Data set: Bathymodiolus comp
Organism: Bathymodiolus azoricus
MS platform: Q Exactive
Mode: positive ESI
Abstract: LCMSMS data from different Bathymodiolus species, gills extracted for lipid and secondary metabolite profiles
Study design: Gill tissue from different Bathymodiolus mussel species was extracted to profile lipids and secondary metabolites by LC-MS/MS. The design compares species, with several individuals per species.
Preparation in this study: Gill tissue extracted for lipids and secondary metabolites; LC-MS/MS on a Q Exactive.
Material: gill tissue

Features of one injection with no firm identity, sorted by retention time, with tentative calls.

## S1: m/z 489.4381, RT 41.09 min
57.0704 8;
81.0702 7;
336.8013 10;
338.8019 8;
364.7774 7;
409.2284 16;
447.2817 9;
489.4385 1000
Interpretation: The ion is C29H58N2NaO2+. This ion alone may not settle the call.

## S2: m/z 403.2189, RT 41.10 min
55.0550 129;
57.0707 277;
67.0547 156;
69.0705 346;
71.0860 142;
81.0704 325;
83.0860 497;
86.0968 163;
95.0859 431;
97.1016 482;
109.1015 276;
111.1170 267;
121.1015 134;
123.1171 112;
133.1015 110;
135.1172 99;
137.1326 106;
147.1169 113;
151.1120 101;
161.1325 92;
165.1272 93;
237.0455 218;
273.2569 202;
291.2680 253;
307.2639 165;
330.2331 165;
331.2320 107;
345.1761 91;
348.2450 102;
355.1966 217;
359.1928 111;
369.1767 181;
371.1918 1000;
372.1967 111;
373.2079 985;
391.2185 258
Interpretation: Fragments with one fitting formula: 161.1325 C12H17+, 151.1120 C10H15O+, 147.1169 C11H15+, 137.1326 C10H17+, 135.1172 C10H15+, 133.1015 C10H13+, 123.1171 C9H15+, 121.1015 C9H13+, 111.1170 C8H15+, 109.1015 C8H13+, 97.1016 C7H13+, 95.0859 C7H11+, 86.0968 C5H12N+, 83.0860 C6H11+, 81.0704 C6H9+, 71.0860 C5H11+, 69.0705 C5H9+, 67.0547 C5H7+, 57.0707 C4H9+, 55.0550 C4H7+. Commonly read as 86.0968 (leucine or isoleucine immonium), though other structures fit. No formula scored well. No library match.

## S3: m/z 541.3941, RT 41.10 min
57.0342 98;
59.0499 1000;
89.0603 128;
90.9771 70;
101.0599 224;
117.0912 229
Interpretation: Tentatively PPG (9), CC(O)COC(C)COC(C)COC(C)COC(C)COC(C)COC(C)COC(C)COC(C)CO (C27H56O10, [M+H]+). Class: Organooxygen compounds.
Chance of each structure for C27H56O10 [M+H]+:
  PPG (9), CC(O)COC(C)COC(C)COC(C)COC(C)COC(C)COC(C)COC(C)COC(C)CO (62%)
  something else (38%)
Peak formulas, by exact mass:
  57.0342 = C3H5O+
  59.0499 = C3H7O+
  89.0603 = C4H9O2+
  101.0599 = C5H9O2+
  117.0912 = C6H13O2+
